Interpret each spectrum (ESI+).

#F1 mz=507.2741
507.2754 ; intensité 100.0 C23H43N2O8S+ (precursor)
383.2627 ; intensité 14.4
382.2591 ; intensité 50.4 C21H36NO5+
221.1539 ; intensité 49.4 C14H21O2+
203.1438 ; intensité 30.8 C14H19O+
185.1333 ; intensité 28.6 C14H17+
175.1486 ; intensité 20.9 C13H19+
144.1024 ; intensité 28.1 C7H14NO2+
137.0968 ; intensité 15.5 C9H13O+
126.0224 ; intensité 73.9 C2H8NO3S+
123.0808 ; intensité 18.9 C8H11O+
119.0860 ; intensité 28.4 C9H11+
107.0858 ; intensité 13.7 C8H11+
95.0857 ; intensité 13.8 C7H11+
93.0701 ; intensité 19.8 C7H9+
86.0966 ; intensité 15.3 C5H12N+
85.0286 ; intensité 61.4 C4H5O2+
60.0813 ; intensité 32.5 C3H10N+
Assignment: Likely formula C23H42N2O8S ([M+H]+, ion C23H43N2O8S+). Estimated probability 0.77. RT 3.1 min.
Possible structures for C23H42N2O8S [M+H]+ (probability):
0.11 C[N+](C)(C)CC(CC(=O)[O-])OC(=O)CCCCCCCC=CCCCC(=O)NCCS(=O)(=O)O (in silico)
0.89 other

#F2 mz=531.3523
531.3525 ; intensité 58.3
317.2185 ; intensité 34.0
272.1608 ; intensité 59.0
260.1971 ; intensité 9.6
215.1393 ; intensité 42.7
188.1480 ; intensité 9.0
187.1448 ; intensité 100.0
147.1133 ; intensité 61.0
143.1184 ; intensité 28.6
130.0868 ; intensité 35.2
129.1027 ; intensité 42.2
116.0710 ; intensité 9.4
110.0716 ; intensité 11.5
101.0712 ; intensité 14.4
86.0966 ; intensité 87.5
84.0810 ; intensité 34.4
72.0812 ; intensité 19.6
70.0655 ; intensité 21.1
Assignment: Low-mass fragments fit 147.1133 C6H15N2O2+, 143.1184 C7H15N2O+, 130.0868 C6H12NO2+, 129.1027 C6H13N2O+, 116.0710 C5H10NO2+, 110.0716 C5H8N3+, 101.0712 C4H9N2O+, 86.0966 C5H12N+, 84.0810 C5H10N+, 72.0812 C4H10N+, 70.0655 C4H8N+. No confident formula. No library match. RT 1.7 min.

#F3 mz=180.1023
180.1024 ; intensité 4.9 C10H14NO2+ (precursor)
157.9740 ; intensité 6.2
152.0710 ; intensité 16.4 C8H10NO2+
139.9639 ; intensité 5.6
134.0606 ; intensité 13.5 C8H8NO+
129.9795 ; intensité 7.4
121.0845 ; intensité 8.3
121.0652 ; intensité 5.5 C8H9O+
120.0812 ; intensité 100.0 C8H10N+ phenylalanine immonium
116.0022 ; intensité 7.2
112.9671 ; intensité 9.0
111.9687 ; intensité 19.5
108.0446 ; intensité 34.3 C6H6NO+
106.0654 ; intensité 6.5 C7H8N+
97.9915 ; intensité 11.8
88.9525 ; intensité 4.3
70.9422 ; intensité 8.6
56.9653 ; intensité 24.9
Assignment: [M+H]+ of C10H13NO2, probably Methyl l-phenylalaninate, COC(=O)C(N)Cc1ccccc1. Estimated probability 0.89. RT 1.4 min.
Possible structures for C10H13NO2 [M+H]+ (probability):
0.89 Methyl l-phenylalaninate, COC(=O)C(N)Cc1ccccc1
0.11 other

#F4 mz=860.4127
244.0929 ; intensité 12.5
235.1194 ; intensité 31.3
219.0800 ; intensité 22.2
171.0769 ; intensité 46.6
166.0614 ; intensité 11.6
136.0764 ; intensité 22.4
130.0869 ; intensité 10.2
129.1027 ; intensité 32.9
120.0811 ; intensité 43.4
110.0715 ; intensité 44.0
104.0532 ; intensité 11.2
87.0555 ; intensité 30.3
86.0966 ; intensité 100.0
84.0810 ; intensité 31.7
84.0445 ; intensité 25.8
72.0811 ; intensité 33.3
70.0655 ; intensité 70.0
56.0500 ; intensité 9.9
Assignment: Low-mass fragments fit 171.0769 C7H11N2O3+, 136.0764 C8H10NO+, 130.0869 C6H12NO2+, 129.1027 C6H13N2O+, 120.0811 C8H10N+, 110.0715 C5H8N3+, 87.0555 C3H7N2O+, 86.0966 C5H12N+, 84.0810 C5H10N+, 84.0445 C4H6NO+, 72.0811 C4H10N+, 70.0655 C4H8N+, 56.0500 C3H6N+. No confident formula. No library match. RT 2.9 min.

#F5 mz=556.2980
227.1027 ; intensité 13.1 C10H15N2O4+
214.1274 ; intensité 11.7
213.1240 ; intensité 100.0 C10H17N2O3+
209.0927 ; intensité 13.9 C10H13N2O3+
188.0713 ; intensité 23.6 C11H10NO2+
187.1084 ; intensité 24.7 C8H15N2O3+
159.1130 ; intensité 80.6 C7H15N2O2+
147.0769 ; intensité 30.5 C5H11N2O3+
130.0504 ; intensité 30.7 C5H8NO3+
129.1027 ; intensité 48.6 C6H13N2O+
116.0710 ; intensité 19.3 C5H10NO2+
102.0552 ; intensité 9.9 C4H8NO2+
86.0966 ; intensité 46.9 C5H12N+
84.0810 ; intensité 15.8 C5H10N+
84.0446 ; intensité 22.5 C4H6NO+
74.0604 ; intensité 15.1 C3H8NO+
72.0811 ; intensité 54.5 C4H10N+
70.0655 ; intensité 74.8 C4H8N+
Assignment: Likely formula C25H41N5O9 ([M+H]+, ion C25H42N5O9+). This ion alone may not settle the call. Estimated probability 0.83. RT 1.8 min.

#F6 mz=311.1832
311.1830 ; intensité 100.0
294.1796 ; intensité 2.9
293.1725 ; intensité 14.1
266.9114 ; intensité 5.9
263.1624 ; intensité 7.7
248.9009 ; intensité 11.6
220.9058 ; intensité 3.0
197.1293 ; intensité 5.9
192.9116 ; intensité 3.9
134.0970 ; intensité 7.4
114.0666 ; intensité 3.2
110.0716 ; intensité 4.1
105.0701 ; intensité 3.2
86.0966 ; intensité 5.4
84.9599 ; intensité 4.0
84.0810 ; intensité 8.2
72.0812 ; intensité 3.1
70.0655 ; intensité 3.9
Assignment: Losses from the precursor: H2O to 293.1725. Low-mass fragments fit 134.0970 C9H12N+, 114.0666 C4H8N3O+, 110.0716 C5H8N3+, 105.0701 C8H9+, 86.0966 C5H12N+, 84.0810 C5H10N+, 72.0812 C4H10N+, 70.0655 C4H8N+. No confident formula. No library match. RT 2.1 min.

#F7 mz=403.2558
187.1447 ; intensité 25.9 C9H19N2O2+
173.1289 ; intensité 11.6 C8H17N2O2+
156.0769 ; intensité 11.8 C6H10N3O2+
136.0763 ; intensité 10.7 C8H10NO+
132.1026 ; intensité 10.8 C6H14NO2+
130.0867 ; intensité 17.5 C6H12NO2+
129.1026 ; intensité 11.7 C6H13N2O+
120.0813 ; intensité 24.3 C8H10N+
116.0709 ; intensité 18.9 C5H10NO2+
114.0666 ; intensité 12.1 C4H8N3O+
110.0715 ; intensité 21.4 C5H8N3+
86.0966 ; intensité 100.0 C5H12N+
84.0810 ; intensité 42.6 C5H10N+
84.0446 ; intensité 14.1 C4H6NO+
81.0702 ; intensité 11.9 C6H9+
74.0604 ; intensité 13.7 C3H8NO+
72.0811 ; intensité 44.2 C4H10N+
70.0655 ; intensité 50.9 C4H8N+
Assignment: Likely formula C18H34N4O6 ([M+H]+, ion C18H35N4O6+). Estimated probability 0.73. RT 2.4 min.

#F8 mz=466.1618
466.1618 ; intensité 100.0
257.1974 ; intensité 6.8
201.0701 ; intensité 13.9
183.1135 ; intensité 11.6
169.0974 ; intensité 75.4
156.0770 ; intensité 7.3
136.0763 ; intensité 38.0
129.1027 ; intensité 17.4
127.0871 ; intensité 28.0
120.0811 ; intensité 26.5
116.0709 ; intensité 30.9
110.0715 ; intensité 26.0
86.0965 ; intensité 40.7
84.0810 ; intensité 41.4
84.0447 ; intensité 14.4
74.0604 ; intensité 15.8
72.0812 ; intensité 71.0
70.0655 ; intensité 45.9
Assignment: Formula candidates: C24H24N3O7+ (score 0.75, explains 97%). The first would be C24H23N3O7 as [M+H]+. If C24H24N3O7+: fragments: 201.0701 C16H9+, 183.1135 C9H15N2O2+, 169.0974 C8H13N2O2+, 156.0770 C6H10N3O2+, 136.0763 C8H10NO+, 129.1027 C6H13N2O+, 127.0871 C6H11N2O+, 120.0811 C8H10N+, 116.0709 C5H10NO2+, 110.0715 C5H8N3+, 86.0965 C5H12N+, 84.0810 C5H10N+, 84.0447 C4H6NO+, 74.0604 C3H8NO+, 72.0812 C4H10N+, 70.0655 C4H8N+. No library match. RT 1.5 min.

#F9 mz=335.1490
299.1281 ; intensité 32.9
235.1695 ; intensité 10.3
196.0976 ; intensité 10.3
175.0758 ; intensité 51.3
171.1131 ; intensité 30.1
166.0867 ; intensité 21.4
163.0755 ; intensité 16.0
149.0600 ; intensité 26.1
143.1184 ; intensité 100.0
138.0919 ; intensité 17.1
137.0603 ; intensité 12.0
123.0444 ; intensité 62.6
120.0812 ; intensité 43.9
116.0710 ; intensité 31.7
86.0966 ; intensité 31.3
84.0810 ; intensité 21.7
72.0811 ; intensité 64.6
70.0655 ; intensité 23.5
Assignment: Losses from the precursor: 2 H2O to 299.1281. Low-mass fragments fit 171.1131 C8H15N2O2+, 143.1184 C7H15N2O+, 138.0919 C8H12NO+, 137.0603 C8H9O2+, 123.0444 C7H7O2+, 120.0812 C8H10N+, 116.0710 C5H10NO2+, 86.0966 C5H12N+, 84.0810 C5H10N+, 72.0811 C4H10N+, 70.0655 C4H8N+. No confident formula. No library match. RT 2.1 min.

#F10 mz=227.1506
227.1505 ; intensité 100.0 C10H19N4O2+ (precursor)
210.0767 ; intensité 16.5
191.1073 ; intensité 10.8
186.9570 ; intensité 12.8
181.9513 ; intensité 16.8
181.1452 ; intensité 89.1 C9H17N4+
167.1069 ; intensité 9.9
163.9651 ; intensité 11.4
163.9404 ; intensité 29.7
149.0965 ; intensité 11.2
146.9618 ; intensité 10.4
125.0826 ; intensité 18.1 C5H9N4+
116.0710 ; intensité 21.0 C5H10NO2+
86.0966 ; intensité 44.0 C5H12N+
85.0650 ; intensité 14.9 C5H9O+
84.0810 ; intensité 10.9 C5H10N+
72.0811 ; intensité 10.6 C4H10N+
70.0655 ; intensité 11.6 C4H8N+
Assignment: Likely formula C10H18N4O2 ([M+H]+, ion C10H19N4O2+). Class: Carboxylic acids and derivatives. Estimated probability 0.79. RT 1.5 min.

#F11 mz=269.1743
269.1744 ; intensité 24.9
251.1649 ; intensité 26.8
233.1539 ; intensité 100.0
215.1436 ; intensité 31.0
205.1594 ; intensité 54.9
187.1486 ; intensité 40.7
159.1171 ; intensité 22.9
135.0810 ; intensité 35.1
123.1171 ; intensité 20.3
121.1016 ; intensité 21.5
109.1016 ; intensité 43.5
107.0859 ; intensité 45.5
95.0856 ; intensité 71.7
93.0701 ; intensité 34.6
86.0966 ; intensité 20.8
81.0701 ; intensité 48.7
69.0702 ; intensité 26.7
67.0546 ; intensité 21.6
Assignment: Losses from the precursor: H2O to 251.1649, 2 H2O to 233.1539, 3 H2O to 215.1436, CH2O2 + H2O to 205.1594. Low-mass fragments fit 135.0810 C9H11O+, 123.1171 C9H15+, 121.1016 C9H13+, 109.1016 C8H13+, 107.0859 C8H11+, 95.0856 C7H11+, 93.0701 C7H9+, 86.0966 C5H12N+, 81.0701 C6H9+, 69.0702 C5H9+, 67.0546 C5H7+. No confident formula. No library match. RT 3.2 min.

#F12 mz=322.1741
322.1742 ; intensité 100.0 C14H25N3NaO4+ (precursor)
225.1211 ; intensité 49.5 C9H18N2NaO3+
220.1083 ; intensité 24.2 C11H14N3O2+
195.0771 ; intensité 9.1 C9H11N2O3+
166.0866 ; intensité 17.3 C9H12NO2+
144.0811 ; intensité 10.0 C10H10N+
138.0531 ; intensité 41.0 C5H9NNaO2+
131.0820 ; intensité 13.3 C5H11N2O2+
130.0869 ; intensité 7.4 C6H12NO2+
127.0871 ; intensité 8.7 C6H11N2O+
120.0812 ; intensité 30.4 C8H10N+
111.0443 ; intensité 11.4 C6H7O2+
95.0492 ; intensité 12.4 C6H7O+
86.0966 ; intensité 37.3 C5H12N+
84.0810 ; intensité 23.0 C5H10N+
72.0811 ; intensité 24.4 C4H10N+
70.0655 ; intensité 19.3 C4H8N+
60.0561 ; intensité 31.6
Assignment: Likely formula C14H25N3O4 ([M+Na]+, ion C14H25N3NaO4+). This scan alone may not settle the call. Estimated probability 0.89. RT 1.4 min.

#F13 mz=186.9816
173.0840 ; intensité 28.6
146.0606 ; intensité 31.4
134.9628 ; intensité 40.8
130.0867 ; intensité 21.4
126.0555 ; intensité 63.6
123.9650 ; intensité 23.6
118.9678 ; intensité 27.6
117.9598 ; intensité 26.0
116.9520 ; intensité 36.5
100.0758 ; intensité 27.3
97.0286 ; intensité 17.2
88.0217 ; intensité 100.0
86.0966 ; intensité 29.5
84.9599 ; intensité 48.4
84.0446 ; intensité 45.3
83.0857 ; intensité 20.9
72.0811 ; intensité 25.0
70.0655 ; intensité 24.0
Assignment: No confident formula. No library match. RT 3.4 min.

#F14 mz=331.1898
331.1900 ; intensité 11.2 C20H27O4+ (precursor)
313.1801 ; intensité 7.5 C20H25O3+
300.0059 ; intensité 8.3
299.0013 ; intensité 30.2
286.1884 ; intensité 10.7
285.1853 ; intensité 33.5 C19H25O2+
271.0060 ; intensité 9.0
268.1779 ; intensité 23.0
267.1746 ; intensité 100.0 C19H23O+
256.9907 ; intensité 11.3
249.1643 ; intensité 9.9 C19H21+
211.1124 ; intensité 46.3 C15H15O+
209.1331 ; intensité 13.5 C16H17+
187.1121 ; intensité 8.0 C13H15O+
173.0966 ; intensité 10.1 C12H13O+
133.1019 ; intensité 7.2 C10H13+
95.0856 ; intensité 10.6 C7H11+
81.0701 ; intensité 13.4 C6H9+
Assignment: Tentatively 15-Hydroxy-7-oxodehydroabietic acid, CC(C)(O)c1ccc2c(c1)C(=O)CC1C(C)(C(=O)O)CCCC21C or a related isomer (C20H26O4, [M+H]+). Class: Prenol lipids. Estimated probability 0.65. RT 3.4 min.
Possible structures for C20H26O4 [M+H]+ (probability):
0.24 15-Hydroxy-7-oxodehydroabietic acid, CC(C)(O)c1ccc2c(c1)C(=O)CC1C(C)(C(=O)O)CCCC21C
0.12 C=C(CO)c1ccc2c(c1)C(O)CC1C(C)(C(=O)O)CCCC21C
0.64 other

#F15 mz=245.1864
209.1177 ; intensité 10.5
193.1231 ; intensité 10.8
191.1069 ; intensité 6.9
181.1134 ; intensité 7.0
167.1071 ; intensité 13.2 C10H15O2+
163.1121 ; intensité 6.1 C11H15O+
149.0967 ; intensité 14.1 C10H13O+
147.1170 ; intensité 6.2 C11H15+
146.1181 ; intensité 36.9 C7H16NO2+
145.1018 ; intensité 7.1 C11H13+
133.1017 ; intensité 9.9 C10H13+
121.1015 ; intensité 8.6 C9H13+
120.0893 ; intensité 7.0
120.0812 ; intensité 11.1 C8H10N+
119.0859 ; intensité 10.3 C9H11+
86.0966 ; intensité 100.0 C5H12N+
84.0810 ; intensité 10.4 C5H10N+
72.0811 ; intensité 60.2 C4H10N+
Assignment: Likely formula C12H24N2O3 ([M+H]+, ion C12H25N2O3+). This scan alone may not settle the call. Estimated probability 0.93. RT 2.2 min.

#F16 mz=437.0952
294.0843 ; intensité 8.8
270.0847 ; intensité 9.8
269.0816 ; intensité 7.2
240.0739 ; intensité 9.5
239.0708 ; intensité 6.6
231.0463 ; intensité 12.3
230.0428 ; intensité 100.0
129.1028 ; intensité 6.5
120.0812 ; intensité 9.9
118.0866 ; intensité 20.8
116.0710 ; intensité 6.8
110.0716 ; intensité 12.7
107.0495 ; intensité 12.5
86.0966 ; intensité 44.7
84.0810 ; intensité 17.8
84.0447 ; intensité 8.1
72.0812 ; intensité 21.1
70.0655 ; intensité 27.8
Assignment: Low-mass fragments fit 129.1028 C6H13N2O+, 120.0812 C8H10N+, 118.0866 C5H12NO2+, 116.0710 C5H10NO2+, 110.0716 C5H8N3+, 107.0495 C7H7O+, 86.0966 C5H12N+, 84.0810 C5H10N+, 84.0447 C4H6NO+, 72.0812 C4H10N+, 70.0655 C4H8N+. No confident formula. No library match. RT 1.7 min.

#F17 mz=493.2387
493.2389 ; intensité 100.0 C20H34N6NaO7+ (precursor)
381.1575 ; intensité 17.6
380.1545 ; intensité 83.3 C14H23N5NaO6+
363.1279 ; intensité 10.6 C14H20N4NaO6+
335.1333 ; intensité 10.4 C13H20N4NaO5+
252.0959 ; intensité 17.9 C9H15N3NaO4+
234.0852 ; intensité 21.4 C9H13N3NaO3+
216.0983 ; intensité 10.2 C8H14N3O4+
169.0586 ; intensité 7.9 C5H10N2NaO3+
131.1184 ; intensité 13.6 C6H15N2O+
105.0661 ; intensité 23.3 C3H9N2O2+
101.0712 ; intensité 14.0 C4H9N2O+
86.0966 ; intensité 61.2 C5H12N+
84.0810 ; intensité 12.6 C5H10N+
84.0446 ; intensité 13.8 C4H6NO+
72.0811 ; intensité 12.6 C4H10N+
70.0655 ; intensité 22.6 C4H8N+
60.0449 ; intensité 23.2 C2H6NO+
Assignment: Likely formula C20H34N6O7 ([M+Na]+, ion C20H34N6NaO7+). This scan alone may not settle the call. Estimated probability 0.87. RT 1.7 min.

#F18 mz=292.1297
292.1296 ; intensité 15.1 C14H18N3O4+ (precursor)
246.1242 ; intensité 10.6 C13H16N3O2+
205.0978 ; intensité 41.7 C11H13N2O2+
189.0747 ; intensité 10.9
188.0714 ; intensité 100.0 C11H10NO2+
147.1132 ; intensité 8.1
146.0606 ; intensité 10.9 C9H8NO+
132.0814 ; intensité 13.4 C9H10N+
130.0868 ; intensité 7.2 C6H12NO2+
130.0658 ; intensité 7.2 C9H8N+
129.1027 ; intensité 8.8 C6H13N2O+
120.0813 ; intensité 8.1 C8H10N+
115.0507 ; intensité 9.9 C4H7N2O2+
86.0966 ; intensité 69.4 C5H12N+
84.0810 ; intensité 20.9 C5H10N+
72.0812 ; intensité 9.3 C4H10N+
70.0655 ; intensité 26.5 C4H8N+
60.0449 ; intensité 18.9 C2H6NO+
Assignment: [M+H]+ of C14H17N3O4; probably NC(CO)C(=O)NC(Cc1c[nH]c2ccccc12)C(=O)O or a near isomer. Class: Carboxylic acids and derivatives. Estimated probability 0.72. RT 1.6 min.
Possible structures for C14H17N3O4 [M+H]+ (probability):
0.72 NC(CO)C(=O)NC(Cc1c[nH]c2ccccc12)C(=O)O
0.28 other

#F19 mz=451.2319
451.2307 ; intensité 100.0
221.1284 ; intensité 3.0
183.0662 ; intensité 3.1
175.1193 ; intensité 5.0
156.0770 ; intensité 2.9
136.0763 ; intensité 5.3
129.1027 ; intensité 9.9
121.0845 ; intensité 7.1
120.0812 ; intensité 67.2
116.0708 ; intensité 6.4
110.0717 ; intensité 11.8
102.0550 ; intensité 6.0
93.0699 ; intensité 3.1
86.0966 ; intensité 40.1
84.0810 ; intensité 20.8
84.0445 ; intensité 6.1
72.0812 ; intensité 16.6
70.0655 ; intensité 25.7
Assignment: Low-mass fragments fit 136.0763 C8H10NO+, 129.1027 C6H13N2O+, 120.0812 C8H10N+, 116.0708 C5H10NO2+, 110.0717 C5H8N3+, 102.0550 C4H8NO2+, 86.0966 C5H12N+, 84.0810 C5H10N+, 84.0445 C4H6NO+, 72.0812 C4H10N+, 70.0655 C4H8N+. No confident formula. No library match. RT 2.7 min.

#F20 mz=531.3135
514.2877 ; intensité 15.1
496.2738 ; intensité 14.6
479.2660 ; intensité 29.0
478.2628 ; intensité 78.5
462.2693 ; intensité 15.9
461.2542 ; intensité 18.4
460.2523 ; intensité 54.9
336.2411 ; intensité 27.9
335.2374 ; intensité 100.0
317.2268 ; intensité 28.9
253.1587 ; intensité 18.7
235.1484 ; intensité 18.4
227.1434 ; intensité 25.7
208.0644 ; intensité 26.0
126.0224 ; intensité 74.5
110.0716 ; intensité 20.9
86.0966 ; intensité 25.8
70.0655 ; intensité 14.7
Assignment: Losses from the precursor: NH3 to 514.2877. Low-mass fragments fit 110.0716 C5H8N3+, 86.0966 C5H12N+, 70.0655 C4H8N+. No confident formula. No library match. RT 3.0 min.

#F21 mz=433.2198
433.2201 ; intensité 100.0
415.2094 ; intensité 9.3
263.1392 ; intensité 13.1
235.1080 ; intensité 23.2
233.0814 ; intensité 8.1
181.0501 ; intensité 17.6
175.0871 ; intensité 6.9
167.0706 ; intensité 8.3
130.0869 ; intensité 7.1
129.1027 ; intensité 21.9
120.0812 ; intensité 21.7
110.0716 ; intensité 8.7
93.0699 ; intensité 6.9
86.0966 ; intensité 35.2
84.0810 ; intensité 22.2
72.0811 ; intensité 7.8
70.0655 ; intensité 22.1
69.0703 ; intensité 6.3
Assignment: Losses from the precursor: H2O to 415.2094. Formula candidates: C20H29N6O5+ (score 0.68, explains 100%); C19H33N2O9+ (score 0.14, explains 91%). The first would be C20H28N6O5 as [M+H]+. If C20H29N6O5+: assigned ions: 415.2094 C20H27N6O4+, 263.1392 C14H19N2O3+, 235.1080 C12H15N2O3+, 233.0814 C13H13O4+, 181.0501 C9H9O4+, 175.0871 C10H11N2O+, 167.0706 C9H11O3+, 130.0869 C6H12NO2+, 129.1027 C6H13N2O+, 120.0812 C8H10N+, 110.0716 C5H8N3+, 93.0699 C7H9+, 86.0966 C5H12N+, 84.0810 C5H10N+, 72.0811 C4H10N+, 70.0655 C4H8N+, 69.0703 C5H9+. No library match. RT 2.9 min.

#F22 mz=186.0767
186.0766 ; intensité 21.7 C8H12NO4+ (precursor)
170.1180 ; intensité 36.0
146.0605 ; intensité 25.9
146.0302 ; intensité 21.5
144.0660 ; intensité 25.1 C6H10NO3+
126.0554 ; intensité 100.0 C6H8NO2+
118.9679 ; intensité 17.3
117.9599 ; intensité 21.1
116.9520 ; intensité 25.5
97.0286 ; intensité 17.2 C5H5O2+
88.0217 ; intensité 62.5
84.9599 ; intensité 61.4
84.0446 ; intensité 56.7 C4H6NO+
83.0857 ; intensité 18.9 C6H11+
72.0812 ; intensité 17.8 C4H10N+
70.0655 ; intensité 31.0 C4H8N+
60.0449 ; intensité 18.7 C2H6NO+
55.9349 ; intensité 17.4
Assignment: Ion formula probably C8H12NO4+. This ion alone may not settle the call. Estimated probability 0.82. RT 2.4 min.

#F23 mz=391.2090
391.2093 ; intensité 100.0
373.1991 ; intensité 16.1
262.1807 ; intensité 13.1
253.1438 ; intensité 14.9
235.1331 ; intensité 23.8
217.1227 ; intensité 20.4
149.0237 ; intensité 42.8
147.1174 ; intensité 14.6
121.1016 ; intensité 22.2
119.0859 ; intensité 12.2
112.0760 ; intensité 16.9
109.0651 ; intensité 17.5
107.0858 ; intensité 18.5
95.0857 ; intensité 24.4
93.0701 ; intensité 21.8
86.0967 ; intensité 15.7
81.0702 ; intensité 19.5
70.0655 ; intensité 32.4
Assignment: Losses from the precursor: H2O to 373.1991. Low-mass fragments fit 147.1174 C11H15+, 121.1016 C9H13+, 119.0859 C9H11+, 112.0760 C6H10NO+, 109.0651 C7H9O+, 107.0858 C8H11+, 95.0857 C7H11+, 93.0701 C7H9+, 86.0967 C5H12N+, 81.0702 C6H9+, 70.0655 C4H8N+. No confident formula. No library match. RT 3.0 min.

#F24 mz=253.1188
253.1181 ; intensité 12.2 C12H17N2O4+ (precursor)
213.0742 ; intensité 15.5
211.1646 ; intensité 14.3
210.1607 ; intensité 44.0
208.1086 ; intensité 14.4
208.0611 ; intensité 58.9 C10H10NO4+
192.1503 ; intensité 17.9
190.0506 ; intensité 43.2 C10H8NO3+
162.0552 ; intensité 100.0 C9H8NO2+
134.0970 ; intensité 19.2 C9H12N+
120.0812 ; intensité 18.8 C8H10N+
110.0716 ; intensité 17.8
86.0966 ; intensité 48.7 C5H12N+
84.0810 ; intensité 47.0 C5H10N+
81.0701 ; intensité 18.2 C6H9+
72.0811 ; intensité 16.5 C4H10N+
70.0655 ; intensité 27.5 C4H8N+
69.0702 ; intensité 12.6 C5H9+
Assignment: Ion formula probably C12H17N2O4+. Estimated probability 0.83. RT 1.7 min.

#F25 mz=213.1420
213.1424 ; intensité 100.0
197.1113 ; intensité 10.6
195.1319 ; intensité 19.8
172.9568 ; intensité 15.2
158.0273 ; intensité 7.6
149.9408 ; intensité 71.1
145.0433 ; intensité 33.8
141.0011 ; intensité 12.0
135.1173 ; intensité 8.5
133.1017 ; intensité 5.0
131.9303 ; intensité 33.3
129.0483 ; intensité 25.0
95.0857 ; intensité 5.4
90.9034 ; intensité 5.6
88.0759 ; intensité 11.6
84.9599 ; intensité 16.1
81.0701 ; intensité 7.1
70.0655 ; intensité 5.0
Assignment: Losses from the precursor: H2O to 195.1319. Low-mass fragments fit 135.1173 C10H15+, 95.0857 C7H11+, 81.0701 C6H9+, 70.0655 C4H8N+. No confident formula. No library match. RT 3.0 min.

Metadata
Organism or sample type: Mus musculus
Mass spectrometer: Q-Exactive
Study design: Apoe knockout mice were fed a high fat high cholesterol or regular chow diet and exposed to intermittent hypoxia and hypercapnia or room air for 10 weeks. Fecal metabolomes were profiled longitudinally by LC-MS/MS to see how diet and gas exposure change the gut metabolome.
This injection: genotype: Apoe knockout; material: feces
Data set: ApoEKO IHC mousegut
